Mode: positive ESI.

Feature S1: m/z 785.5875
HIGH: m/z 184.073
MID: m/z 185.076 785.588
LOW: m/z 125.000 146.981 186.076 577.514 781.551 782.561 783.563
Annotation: Probably PC 36:3, C44H82NO8P, as [M+H]+. What was isolated is the M+1 isotope of that ion. Estimated probability 0.84. Elutes at 10.6 min.

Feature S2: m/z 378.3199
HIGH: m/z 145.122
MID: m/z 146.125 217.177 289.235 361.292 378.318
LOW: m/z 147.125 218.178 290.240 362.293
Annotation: [M+NH4]+ of C20H40O5; best candidate, uncertain: 1,6,11,16,21-pentaoxacyclopentacosane, C1CCOCCCCOCCCCOCCCCOCCCCOC1. Estimated probability 0.55. Elutes at 7.6 min.
Fragment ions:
378.318 C20H44NO5+ precursor
361.292 C20H41O5+ loss of NH3
289.235 C16H33O4+ loss of C4H11NO
217.177 C12H25O3+
145.122 C8H17O2+
Possible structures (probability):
1,6,11,16,21-pentaoxacyclopentacosane, C1CCOCCCCOCCCCOCCCCOCCCCOC1 as [M+NH4]+ (0.55)
4-[4-[4-[4-(4-aminobutoxy)butoxy]butoxy]butoxy]butan-1-ol, NCCCCOCCCCOCCCCOCCCCOCCCCO as [M+H]+ (0.04)
none of these (0.41)

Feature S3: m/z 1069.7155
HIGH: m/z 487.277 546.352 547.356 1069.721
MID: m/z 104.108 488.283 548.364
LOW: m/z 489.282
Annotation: Composition C52H108N2NaO14P2+; not identified further. Elutes at 8.5 min.

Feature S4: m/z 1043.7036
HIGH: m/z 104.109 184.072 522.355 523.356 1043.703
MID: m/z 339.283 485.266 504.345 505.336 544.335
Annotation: Composition C52H105N2O14P2+; not identified further. Much of the strong signal is not assigned to this ion. Elutes at 8.0 min.

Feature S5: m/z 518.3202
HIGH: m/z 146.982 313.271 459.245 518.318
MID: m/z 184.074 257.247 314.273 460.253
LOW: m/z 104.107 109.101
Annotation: Tentatively the lipid LPC 16:0 (C24H50NO7P, [M+Na]+). Estimated probability 0.70. Elutes at 7.6 min.
Fragment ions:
518.318 C24H50NNaO7P+ precursor
459.245 C21H41NaO7P+ loss of C3H9N
313.271 C19H37O3+
257.247 C16H33O2+
109.101 C8H13+
104.107 C5H14NO+

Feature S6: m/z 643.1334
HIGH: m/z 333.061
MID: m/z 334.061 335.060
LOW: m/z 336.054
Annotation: Tentative composition C24H28N8NaO8S2+. Estimated probability 0.79. Elutes at 4.7 min.

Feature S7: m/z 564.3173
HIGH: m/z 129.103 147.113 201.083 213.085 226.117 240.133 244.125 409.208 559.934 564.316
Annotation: Unknown. Elutes at 3.8 min.

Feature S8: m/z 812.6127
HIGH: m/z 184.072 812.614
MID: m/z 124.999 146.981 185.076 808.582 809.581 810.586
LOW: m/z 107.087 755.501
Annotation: Tentatively the lipid PC 38:4 (C46H84NO8P, [M+H]+). What was isolated is the M+2 isotope of that ion. Estimated probability 0.58. Elutes at 10.6 min.

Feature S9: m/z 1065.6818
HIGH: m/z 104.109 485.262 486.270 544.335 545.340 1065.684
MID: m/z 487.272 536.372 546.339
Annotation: Composition C52H104N2NaO14P2+; not identified further. Elutes at 8.0 min.

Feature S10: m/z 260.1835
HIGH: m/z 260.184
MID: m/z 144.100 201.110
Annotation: Tentative composition C13H26NO4+. A better scan would help confirm this. Elutes at 3.8 min.

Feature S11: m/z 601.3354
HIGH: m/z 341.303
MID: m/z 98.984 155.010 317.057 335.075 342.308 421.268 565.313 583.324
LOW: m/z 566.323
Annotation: Probably LPI 18:0, C27H53O12P, as [M+H]+. Estimated probability 0.78. Elutes at 8.2 min.
Fragment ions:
583.324 C27H52O11P+ loss of H2O
565.313 C27H50O10P+ loss of 2 H2O
421.268 C21H42O6P+
341.303 C21H41O3+
335.075 C9H20O11P+
155.010 C3H8O5P+
98.984 H4O4P+

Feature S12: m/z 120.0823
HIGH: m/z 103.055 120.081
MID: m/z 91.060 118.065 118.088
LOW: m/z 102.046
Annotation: Losses from the precursor: NH3 to 103.055. Elutes at 1.0 min.

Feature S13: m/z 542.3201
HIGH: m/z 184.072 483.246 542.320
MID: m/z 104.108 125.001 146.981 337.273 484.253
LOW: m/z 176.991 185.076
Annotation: Tentative composition C26H50NNaO7P+. Class: Glycerophospholipids. Estimated probability 0.87. Elutes at 7.5 min.
Fragment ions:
542.320 C26H50NNaO7P+ precursor
483.246 C23H41NaO7P+ loss of C3H9N
176.991 C3H7NaO5P+
104.108 C5H14NO+

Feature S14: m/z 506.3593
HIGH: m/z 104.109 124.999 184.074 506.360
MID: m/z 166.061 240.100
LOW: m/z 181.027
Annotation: Tentatively the lipid LPC O-18:2 (C26H52NO6P, [M+H]+). Estimated probability 0.51. Elutes at 8.2 min.
Fragment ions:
506.360 C26H53NO6P+ precursor
166.061 C5H13NO3P+

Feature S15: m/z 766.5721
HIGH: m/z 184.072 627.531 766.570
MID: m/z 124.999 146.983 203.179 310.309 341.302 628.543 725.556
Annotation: Tentative composition C44H81NO7P+. Class: Glycerophospholipids. Estimated probability 0.87. Elutes at 9.5 min.
Fragment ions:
766.570 C44H81NO7P+ precursor
628.543 C37H75NO4P+
627.531 C41H71O4+
341.302 C21H41O3+
310.309 C20H40NO+
203.179 C15H23+

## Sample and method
Organism: Homo sapiens
Acquired on: maXis
Run details: extract: ethyl acetate:methanol:water 2:2:1; material: lung tissue; clinical group: cystic fibrosis
Data set: Cystic Fibrosis Human lung tissue
MassIVE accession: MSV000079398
